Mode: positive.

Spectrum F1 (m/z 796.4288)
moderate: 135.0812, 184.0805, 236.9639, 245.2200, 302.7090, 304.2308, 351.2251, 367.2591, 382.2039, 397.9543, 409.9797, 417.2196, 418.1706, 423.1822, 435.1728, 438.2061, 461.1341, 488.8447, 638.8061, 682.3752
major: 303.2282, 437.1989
Low-mass fragments fit 135.0812 C9H11O+. Observed at 360 s.

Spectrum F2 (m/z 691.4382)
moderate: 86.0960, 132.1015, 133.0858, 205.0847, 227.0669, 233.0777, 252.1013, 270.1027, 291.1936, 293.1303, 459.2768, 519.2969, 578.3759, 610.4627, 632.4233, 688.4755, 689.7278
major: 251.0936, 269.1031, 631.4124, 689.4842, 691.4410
Low-mass fragments fit 86.0960 C5H12N+. Often a marker: 86.0960 (leucine or isoleucine immonium); isomers are possible. Observed at 631 s.

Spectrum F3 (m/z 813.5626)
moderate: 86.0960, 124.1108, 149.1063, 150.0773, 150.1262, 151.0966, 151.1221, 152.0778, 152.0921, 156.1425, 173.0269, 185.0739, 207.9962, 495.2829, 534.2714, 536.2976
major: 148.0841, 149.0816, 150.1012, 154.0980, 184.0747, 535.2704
Low-mass fragments fit 86.0960 C5H12N+. Observed at 725 s.

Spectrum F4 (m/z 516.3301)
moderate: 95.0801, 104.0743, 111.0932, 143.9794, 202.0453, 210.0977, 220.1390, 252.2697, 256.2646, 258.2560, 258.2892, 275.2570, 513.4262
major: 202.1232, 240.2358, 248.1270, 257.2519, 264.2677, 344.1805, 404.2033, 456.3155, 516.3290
Unassigned. Observed at 547 s.

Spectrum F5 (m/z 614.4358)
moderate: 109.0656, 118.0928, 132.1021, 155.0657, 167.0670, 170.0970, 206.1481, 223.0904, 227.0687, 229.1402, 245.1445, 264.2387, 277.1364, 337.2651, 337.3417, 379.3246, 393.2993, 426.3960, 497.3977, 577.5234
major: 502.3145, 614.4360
Low-mass fragments fit 170.0970 C12H12N+, 132.1021 C6H14NO2+, 109.0656 C7H9O+. Observed at 652 s.

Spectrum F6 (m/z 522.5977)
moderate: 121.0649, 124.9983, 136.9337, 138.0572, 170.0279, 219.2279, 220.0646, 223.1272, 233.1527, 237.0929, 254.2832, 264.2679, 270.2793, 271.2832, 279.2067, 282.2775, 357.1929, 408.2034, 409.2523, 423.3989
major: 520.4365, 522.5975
Best ion formula, uncertain: C36H76N+. Some main peaks are unassigned, so the spectrum may be mixed. Observed at 489 s.

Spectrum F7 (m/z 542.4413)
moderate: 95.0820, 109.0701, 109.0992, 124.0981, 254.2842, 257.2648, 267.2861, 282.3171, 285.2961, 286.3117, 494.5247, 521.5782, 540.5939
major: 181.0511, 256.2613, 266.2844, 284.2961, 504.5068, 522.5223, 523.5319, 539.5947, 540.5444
Best ion formula, uncertain: C31H60NO6+. Some main peaks are unassigned, so the spectrum may be mixed. Observed at 647 s.

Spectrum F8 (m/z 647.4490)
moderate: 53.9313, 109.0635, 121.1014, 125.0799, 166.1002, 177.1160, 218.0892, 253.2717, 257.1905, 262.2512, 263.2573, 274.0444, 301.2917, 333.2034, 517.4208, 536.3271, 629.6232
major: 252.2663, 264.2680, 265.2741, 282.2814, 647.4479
Low-mass fragments fit 121.1014 C9H13+. Observed at 652 s.

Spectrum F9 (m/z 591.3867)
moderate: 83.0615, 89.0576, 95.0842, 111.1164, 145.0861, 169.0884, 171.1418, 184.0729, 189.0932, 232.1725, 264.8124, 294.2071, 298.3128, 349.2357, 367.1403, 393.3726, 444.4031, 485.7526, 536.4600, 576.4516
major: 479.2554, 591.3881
Low-mass fragments fit 145.0861 C7H13O3+, 111.1164 C8H15+. Observed at 588 s.

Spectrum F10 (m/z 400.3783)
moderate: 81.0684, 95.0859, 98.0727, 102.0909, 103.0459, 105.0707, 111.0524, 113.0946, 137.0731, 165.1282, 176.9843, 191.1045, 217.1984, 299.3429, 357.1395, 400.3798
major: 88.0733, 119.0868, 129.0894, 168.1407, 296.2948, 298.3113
Best ion formula, uncertain: C24H50NO3+. Some main peaks are unassigned, so the spectrum may be mixed. Observed at 464 s.

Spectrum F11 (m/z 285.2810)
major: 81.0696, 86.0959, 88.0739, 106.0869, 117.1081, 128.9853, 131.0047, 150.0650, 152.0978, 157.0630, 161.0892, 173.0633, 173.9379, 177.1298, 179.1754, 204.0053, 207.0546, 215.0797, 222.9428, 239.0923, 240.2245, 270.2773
Mass differences fit C2H7N to 240.2245. Low-mass fragments fit 81.0696 C6H9+. Observed at 319 s.

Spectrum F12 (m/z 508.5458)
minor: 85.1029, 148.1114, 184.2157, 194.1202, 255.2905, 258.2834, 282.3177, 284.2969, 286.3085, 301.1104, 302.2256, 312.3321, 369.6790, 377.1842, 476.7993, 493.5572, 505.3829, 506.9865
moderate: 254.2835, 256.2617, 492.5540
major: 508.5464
Best ion formula, uncertain: C34H70NO+. Observed at 609 s.

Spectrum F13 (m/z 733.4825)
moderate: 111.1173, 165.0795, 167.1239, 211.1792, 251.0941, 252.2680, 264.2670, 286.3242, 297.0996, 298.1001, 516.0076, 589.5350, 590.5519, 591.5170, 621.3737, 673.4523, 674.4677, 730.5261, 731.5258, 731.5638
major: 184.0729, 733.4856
Low-mass fragments fit 111.1173 C8H15+. Observed at 686 s.

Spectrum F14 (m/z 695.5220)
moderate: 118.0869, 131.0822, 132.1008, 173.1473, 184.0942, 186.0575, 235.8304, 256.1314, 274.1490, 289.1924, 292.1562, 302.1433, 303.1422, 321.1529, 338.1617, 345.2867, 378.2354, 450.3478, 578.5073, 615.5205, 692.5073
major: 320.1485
Low-mass fragments fit 118.0869 C5H12NO2+. Observed at 648 s.

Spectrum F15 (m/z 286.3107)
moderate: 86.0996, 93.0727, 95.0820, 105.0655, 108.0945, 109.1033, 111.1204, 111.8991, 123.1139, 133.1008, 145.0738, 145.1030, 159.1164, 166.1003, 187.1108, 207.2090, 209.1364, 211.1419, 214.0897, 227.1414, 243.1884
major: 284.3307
Best ion formula, uncertain: C18H40NO+. Some main peaks are unassigned, so the spectrum may be mixed. Observed at 476 s.

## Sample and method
Species named by the depositors: Homo sapiens
MS platform: maXis
Sample: food sample: FF6; material: fermented food
Project: CF Sputum vs. Food
